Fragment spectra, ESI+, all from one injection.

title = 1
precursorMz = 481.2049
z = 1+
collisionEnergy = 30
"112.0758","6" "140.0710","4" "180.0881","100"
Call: Composition C22H34NaO10+; not identified further. This ion alone may not settle the call. Much of the strong signal is not assigned to this ion. Retention 6.1 min.

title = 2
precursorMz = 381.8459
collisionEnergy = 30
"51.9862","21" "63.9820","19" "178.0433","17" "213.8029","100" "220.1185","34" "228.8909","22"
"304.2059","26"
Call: Likely inorganic or metal-containing ion. Retention 6.2 min.

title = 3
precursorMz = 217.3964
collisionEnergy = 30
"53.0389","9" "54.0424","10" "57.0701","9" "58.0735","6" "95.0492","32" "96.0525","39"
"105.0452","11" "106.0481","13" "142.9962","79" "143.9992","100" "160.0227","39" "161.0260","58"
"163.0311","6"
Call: No annotation. Retention 6.3 min.

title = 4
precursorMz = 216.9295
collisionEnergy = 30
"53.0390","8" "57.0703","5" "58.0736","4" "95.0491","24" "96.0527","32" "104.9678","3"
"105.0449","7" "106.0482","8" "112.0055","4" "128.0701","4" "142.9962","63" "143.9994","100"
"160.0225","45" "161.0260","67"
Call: No annotation. Retention 6.3 min.

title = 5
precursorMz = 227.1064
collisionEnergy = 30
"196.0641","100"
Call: Tentative composition C7H19N2O4S+. This ion alone may not settle the call. Retention 6.5 min.
Peak formulas, by exact mass: 196.0641 = C6H14NO4S+ (CH5N lost)

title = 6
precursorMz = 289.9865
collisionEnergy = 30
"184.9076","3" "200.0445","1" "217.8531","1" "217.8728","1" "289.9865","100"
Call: Likely inorganic or metal-containing ion. Retention 7.5 min.

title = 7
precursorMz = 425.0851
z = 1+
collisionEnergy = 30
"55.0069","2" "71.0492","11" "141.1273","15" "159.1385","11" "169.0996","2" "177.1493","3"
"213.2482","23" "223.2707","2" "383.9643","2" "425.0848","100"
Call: Composition C17H22KO10+; not identified further. Class: Organooxygen compounds. This ion alone may not settle the call. Retention 7.5 min.
Peak formulas, by exact mass: 425.0848 = precursor; 159.1385 = C9H19O2+; 141.1273 = C9H17O+; 71.0492 = C4H7O+

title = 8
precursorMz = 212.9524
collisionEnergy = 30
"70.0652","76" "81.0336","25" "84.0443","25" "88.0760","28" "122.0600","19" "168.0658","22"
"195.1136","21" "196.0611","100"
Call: Unknown. Retention 8.5 min.

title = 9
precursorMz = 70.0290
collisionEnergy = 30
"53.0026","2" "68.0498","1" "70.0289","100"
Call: Composition C3H4NO+; not identified further. Retention 8.7 min.
Peak formulas, by exact mass: 70.0289 = precursor; 53.0026 = C3HO+ (NH3 lost)

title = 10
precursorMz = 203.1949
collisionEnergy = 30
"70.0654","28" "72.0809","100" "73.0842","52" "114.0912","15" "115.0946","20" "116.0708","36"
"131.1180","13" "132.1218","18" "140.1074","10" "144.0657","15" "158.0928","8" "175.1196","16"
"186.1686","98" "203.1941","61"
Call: Composition C10H24N3O+; not identified further. The selected precursor is its M+1 isotope peak. Retention 8.8 min.

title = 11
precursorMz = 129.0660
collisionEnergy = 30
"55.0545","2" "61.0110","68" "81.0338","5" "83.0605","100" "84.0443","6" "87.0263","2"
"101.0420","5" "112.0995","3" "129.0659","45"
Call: Ion C5H9N2O2+, likely [M+H]+ of C5H8N2O2; structure open. Class: Carboxylic acids and derivatives. Retention 9.3 min.
Ranked candidates for C5H8N2O2 [M+H]+: 0.13 2-Amino-4-cyanobutanoic acid, N#CCCC(N)C(=O)O; 0.10 5-amino-3,4-dihydro-2H-pyrrole-2-carboxylic acid, NC1=NC(C(=O)O)CC1; 0.07 N=C1CNC(C(=O)O)C1 (in silico); 0.70 something else
Peak formulas, by exact mass: 129.0659 = precursor; 84.0443 = C4H6NO+ (CH3NO lost); 83.0605 = C4H7N2+ (CH2O2 lost)

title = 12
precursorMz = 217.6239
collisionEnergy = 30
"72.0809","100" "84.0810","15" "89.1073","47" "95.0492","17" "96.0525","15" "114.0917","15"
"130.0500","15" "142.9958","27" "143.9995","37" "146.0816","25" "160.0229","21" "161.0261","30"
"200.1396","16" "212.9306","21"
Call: Not annotated. Retention 9.5 min.

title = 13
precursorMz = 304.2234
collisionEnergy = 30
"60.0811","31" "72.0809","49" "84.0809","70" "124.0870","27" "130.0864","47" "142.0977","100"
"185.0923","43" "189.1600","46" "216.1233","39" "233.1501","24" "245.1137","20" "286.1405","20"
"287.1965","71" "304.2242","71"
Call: Ion C14H30N3O4+, likely [M+H]+ of C14H29N3O4; structure open. The spectrum may be mixed. Retention 9.6 min.
Peak formulas, by exact mass: 304.2242 = precursor; 287.1965 = C14H27N2O4+ (NH3 lost); 233.1501 = C10H21N2O4+ (C4H9N lost); 216.1233 = C10H18NO4+ (C4H12N2 lost); 189.1600 = C9H21N2O2+ (C5H9NO2 lost); 142.0977 = C6H12N3O+ (C8H18O3 lost); 130.0864 = C6H12NO2+ (C8H18N2O2 lost); 124.0870 = C6H10N3+ (C8H20O4 lost); 84.0809 = C5H10N+; 72.0809 = C4H10N+; 60.0811 = C3H10N+

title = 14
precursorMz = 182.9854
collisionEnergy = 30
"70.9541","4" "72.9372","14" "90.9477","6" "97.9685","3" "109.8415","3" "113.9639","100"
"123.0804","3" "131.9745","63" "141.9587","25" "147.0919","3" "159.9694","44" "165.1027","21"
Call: Likely inorganic or metal-containing ion. Retention 12.0 min.

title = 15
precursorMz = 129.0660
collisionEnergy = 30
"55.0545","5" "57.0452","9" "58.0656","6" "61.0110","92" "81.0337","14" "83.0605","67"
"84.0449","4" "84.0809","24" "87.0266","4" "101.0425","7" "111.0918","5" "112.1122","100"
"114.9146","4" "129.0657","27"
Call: Ion C5H9N2O2+, likely [M+H]+ of C5H8N2O2; structure open. Much of the strong signal is not assigned to this ion. The spectrum may be mixed. Retention 12.2 min.

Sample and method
Source: Arabidopsis thaliana
Mass spectrometer: Thermo Q Exactive HF hybrid Orbitrap
Material: plant tissue
Method: HILIC amide, positive mode
Study: Arabidopsis Nit1 knockout metabolomics
